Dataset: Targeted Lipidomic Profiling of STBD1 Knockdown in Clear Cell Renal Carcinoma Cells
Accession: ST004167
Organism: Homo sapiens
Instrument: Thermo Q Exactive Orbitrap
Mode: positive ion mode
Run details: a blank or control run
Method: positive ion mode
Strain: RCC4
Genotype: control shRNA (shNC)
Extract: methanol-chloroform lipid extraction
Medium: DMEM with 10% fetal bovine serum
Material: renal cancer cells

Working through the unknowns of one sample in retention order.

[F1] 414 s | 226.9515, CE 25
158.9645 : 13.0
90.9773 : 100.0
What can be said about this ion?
Likely salt cluster ion: C3HO4F3Na3+.

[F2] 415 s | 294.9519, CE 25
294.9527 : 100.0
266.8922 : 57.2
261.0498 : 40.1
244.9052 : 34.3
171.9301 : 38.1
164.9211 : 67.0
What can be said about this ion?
Reads as inorganic or metal-containing ion. The spectrum may be mixed.

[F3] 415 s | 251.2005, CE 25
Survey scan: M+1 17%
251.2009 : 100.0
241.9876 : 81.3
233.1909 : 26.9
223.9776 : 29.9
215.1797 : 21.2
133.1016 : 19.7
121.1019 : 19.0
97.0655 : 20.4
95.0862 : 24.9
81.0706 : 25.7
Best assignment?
Losses from the precursor: H2O to 233.1909, 2 H2O to 215.1797. Ion formula C16H27O2+; adduct and structure open.

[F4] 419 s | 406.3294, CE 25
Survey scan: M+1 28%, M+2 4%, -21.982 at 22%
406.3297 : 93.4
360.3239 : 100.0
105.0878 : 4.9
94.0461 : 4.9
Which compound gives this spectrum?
Tentative composition C23H45NNaO3+.

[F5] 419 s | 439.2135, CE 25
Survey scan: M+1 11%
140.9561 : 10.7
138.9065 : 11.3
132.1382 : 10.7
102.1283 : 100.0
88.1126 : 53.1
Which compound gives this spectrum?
By mass alone: 102.1283 C6H16N+, 88.1126 C5H14N+. Ranked ion formulas (unconfirmed): C27H27N4O2+ (76% of fragment height). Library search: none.

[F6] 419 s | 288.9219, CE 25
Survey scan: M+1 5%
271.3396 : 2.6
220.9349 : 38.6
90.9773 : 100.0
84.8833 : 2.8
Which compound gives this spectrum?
Reads as inorganic or metal-containing ion.

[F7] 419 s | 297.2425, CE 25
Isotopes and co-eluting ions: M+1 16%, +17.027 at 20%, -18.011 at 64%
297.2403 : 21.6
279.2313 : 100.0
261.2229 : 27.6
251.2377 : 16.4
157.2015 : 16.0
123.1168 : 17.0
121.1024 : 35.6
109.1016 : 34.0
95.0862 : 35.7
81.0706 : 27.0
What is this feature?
Losses from the precursor: 2 H2O to 261.2229, CH2O2 to 251.2377. Assigned ions: 121.1024 C9H13+, 109.1016 C8H13+, 95.0862 C7H11+. Ion formula C18H33O3+; adduct and structure open.

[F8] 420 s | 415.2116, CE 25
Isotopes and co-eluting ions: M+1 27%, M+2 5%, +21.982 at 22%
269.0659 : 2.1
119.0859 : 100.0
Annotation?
Tentative composition C24H31O6+.
Candidates, with the chance of each: 0.30 Schizandrin, COc1cc2c(c(OC)c1OC)-c1c(cc(OC)c(OC)c1OC)CC(C)(O)C(C)C2 as [M+H-H2O]+ | 0.04 Dimethyldibenzylidene sorbitol, Cc1ccc(C2OC3COC(c4ccc(C)c(C)c4)OC3C(C(O)CO)O2)cc1C as [M+H]+ | 0.03 CCc1ccc(C2OC3COC(c4ccc(CC)cc4)OC3C(C(O)CO)O2)cc1 as [M+H]+ | 0.63 none of these

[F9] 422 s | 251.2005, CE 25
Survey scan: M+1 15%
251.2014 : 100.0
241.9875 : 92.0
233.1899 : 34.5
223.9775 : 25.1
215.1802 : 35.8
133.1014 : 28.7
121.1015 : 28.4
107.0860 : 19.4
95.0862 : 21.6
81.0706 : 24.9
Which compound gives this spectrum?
Losses from the precursor: H2O to 233.1899, 2 H2O to 215.1802. Ion formula C16H27O2+; adduct and structure open.

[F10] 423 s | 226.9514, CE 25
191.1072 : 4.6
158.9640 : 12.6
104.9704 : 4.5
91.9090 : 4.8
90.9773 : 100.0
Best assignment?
Likely salt cluster ion: C3HO4F3Na3+.

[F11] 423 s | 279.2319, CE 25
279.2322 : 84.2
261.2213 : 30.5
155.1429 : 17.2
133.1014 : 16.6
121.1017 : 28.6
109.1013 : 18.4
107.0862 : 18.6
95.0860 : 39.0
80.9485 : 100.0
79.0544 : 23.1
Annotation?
Fragments: 121.1017 C9H13+, 95.0860 C7H11+. Ion formula C18H31O2+; adduct and structure open. The spectrum may be mixed.

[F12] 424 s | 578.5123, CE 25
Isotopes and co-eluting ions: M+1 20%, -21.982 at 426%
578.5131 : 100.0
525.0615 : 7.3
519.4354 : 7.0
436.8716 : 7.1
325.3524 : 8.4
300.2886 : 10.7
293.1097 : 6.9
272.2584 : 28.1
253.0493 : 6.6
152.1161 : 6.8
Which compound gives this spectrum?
Tentative composition C34H69NNaO4+. This ion alone may not settle the call.

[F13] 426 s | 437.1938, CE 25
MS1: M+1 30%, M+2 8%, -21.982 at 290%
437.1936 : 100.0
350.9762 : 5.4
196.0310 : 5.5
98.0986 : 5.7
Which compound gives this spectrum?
Tentative composition C24H30NaO6+. This ion alone may not settle the call.

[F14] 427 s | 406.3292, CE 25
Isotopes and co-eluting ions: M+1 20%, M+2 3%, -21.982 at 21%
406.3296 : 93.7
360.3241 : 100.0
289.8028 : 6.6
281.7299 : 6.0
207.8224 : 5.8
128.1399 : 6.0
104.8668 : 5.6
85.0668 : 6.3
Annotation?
Tentative composition C23H45NNaO3+.

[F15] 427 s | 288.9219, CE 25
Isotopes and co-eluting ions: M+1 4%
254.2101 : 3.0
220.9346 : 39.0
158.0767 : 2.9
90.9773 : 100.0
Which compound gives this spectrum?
Reads as inorganic or metal-containing ion.

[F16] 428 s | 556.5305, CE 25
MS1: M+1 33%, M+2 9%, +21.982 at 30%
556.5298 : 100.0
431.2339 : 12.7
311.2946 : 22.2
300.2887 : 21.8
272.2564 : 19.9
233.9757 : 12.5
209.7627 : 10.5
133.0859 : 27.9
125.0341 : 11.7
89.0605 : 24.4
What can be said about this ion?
Tentative composition C34H70NO4+.

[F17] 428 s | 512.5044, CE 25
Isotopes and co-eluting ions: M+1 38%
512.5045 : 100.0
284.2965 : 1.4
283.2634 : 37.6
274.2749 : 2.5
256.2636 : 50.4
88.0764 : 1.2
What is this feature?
Ion formula C32H66NO3+; adduct and structure open.

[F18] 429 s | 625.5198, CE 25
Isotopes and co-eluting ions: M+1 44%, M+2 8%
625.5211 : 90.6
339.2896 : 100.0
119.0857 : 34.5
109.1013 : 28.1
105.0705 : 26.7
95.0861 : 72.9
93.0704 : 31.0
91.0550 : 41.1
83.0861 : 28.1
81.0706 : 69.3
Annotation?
Fragments: 95.0861 C7H11+, 81.0706 C6H9+. Ion formula C41H69O4+; adduct and structure open. Likely class: Glycerolipids.

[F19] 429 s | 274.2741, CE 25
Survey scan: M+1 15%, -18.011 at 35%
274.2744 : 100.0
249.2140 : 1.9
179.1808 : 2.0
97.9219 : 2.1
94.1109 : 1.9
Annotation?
Tentative composition C16H36NO2+.

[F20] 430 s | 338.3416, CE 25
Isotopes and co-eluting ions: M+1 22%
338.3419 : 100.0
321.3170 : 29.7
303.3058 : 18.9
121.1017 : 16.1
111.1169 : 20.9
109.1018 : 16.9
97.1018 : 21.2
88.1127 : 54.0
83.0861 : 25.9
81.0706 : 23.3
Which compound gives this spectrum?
Losses from the precursor: NH3 to 321.3170, H2O + NH3 to 303.3058. Fragments: 321.3170 C22H41O+, 88.1127 C5H14N+, 83.0861 C6H11+. Likely the lipid FA 22:1 amide (C22H43NO, [M+H]+).

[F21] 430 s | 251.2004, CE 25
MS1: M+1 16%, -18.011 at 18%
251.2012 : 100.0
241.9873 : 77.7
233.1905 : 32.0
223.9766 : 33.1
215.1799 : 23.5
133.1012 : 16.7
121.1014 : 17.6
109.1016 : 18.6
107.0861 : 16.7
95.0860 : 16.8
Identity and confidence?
Losses from the precursor: H2O to 233.1905, 2 H2O to 215.1799. Fragment formulas: 233.1905 C16H25O+, 215.1799 C16H23+. Ion formula C16H27O2+; adduct and structure open.

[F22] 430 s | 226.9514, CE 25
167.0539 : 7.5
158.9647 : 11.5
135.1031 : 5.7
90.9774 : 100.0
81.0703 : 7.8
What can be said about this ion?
Likely salt cluster ion: C3HO4F3Na3+.

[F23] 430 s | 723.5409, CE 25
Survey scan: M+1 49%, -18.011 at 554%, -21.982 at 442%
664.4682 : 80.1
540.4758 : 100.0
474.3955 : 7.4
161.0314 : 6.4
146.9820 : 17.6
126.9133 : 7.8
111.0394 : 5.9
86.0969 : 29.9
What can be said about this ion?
Peaks explained: 146.9820 C2H5NaO4P+, 86.0969 C5H12N+. Ion formula C39H77N2NaO6P+; adduct and structure open.

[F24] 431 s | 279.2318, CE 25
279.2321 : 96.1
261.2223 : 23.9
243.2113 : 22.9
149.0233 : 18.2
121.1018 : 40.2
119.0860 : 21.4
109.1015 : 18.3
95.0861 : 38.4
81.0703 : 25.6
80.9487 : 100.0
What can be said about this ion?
Ion formula C18H31O2+; adduct and structure open. The spectrum may be mixed.

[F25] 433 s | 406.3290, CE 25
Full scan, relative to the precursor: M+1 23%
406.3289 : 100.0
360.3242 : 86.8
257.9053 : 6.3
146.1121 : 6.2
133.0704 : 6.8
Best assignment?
Losses from the precursor: CH2O2 to 360.3242. Tentative composition C23H45NNaO3+.

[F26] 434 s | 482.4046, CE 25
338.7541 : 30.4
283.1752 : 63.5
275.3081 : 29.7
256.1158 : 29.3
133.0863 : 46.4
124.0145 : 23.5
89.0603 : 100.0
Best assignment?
C25H56NO7+; most likely C25H52O7 as [M+NH4]+. No structure assigned.

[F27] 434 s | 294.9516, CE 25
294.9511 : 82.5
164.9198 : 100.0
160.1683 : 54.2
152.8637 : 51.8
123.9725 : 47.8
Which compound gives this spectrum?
Reads as inorganic or metal-containing ion.

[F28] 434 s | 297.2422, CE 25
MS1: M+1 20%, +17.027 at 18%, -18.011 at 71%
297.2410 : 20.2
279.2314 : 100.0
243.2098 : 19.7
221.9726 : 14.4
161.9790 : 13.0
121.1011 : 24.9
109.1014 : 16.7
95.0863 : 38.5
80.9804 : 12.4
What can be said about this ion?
Tentative composition C18H33O3+. This ion alone may not settle the call.

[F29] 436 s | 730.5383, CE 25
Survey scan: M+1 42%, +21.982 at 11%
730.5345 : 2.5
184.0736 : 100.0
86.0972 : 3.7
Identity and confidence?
C40H77NO8P+; most likely C40H76NO8P as [M+H]+. No structure assigned. Likely class: Glycerophospholipids.

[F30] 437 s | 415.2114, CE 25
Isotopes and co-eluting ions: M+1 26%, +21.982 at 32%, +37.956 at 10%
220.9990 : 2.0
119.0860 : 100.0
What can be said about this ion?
Tentative composition C24H31O6+.
Candidates for C24H32O7 [M+H-H2O]+, with the chance of each: 0.30 Schizandrin, COc1cc2c(c(OC)c1OC)-c1c(cc(OC)c(OC)c1OC)CC(C)(O)C(C)C2 | 0.70 none of these
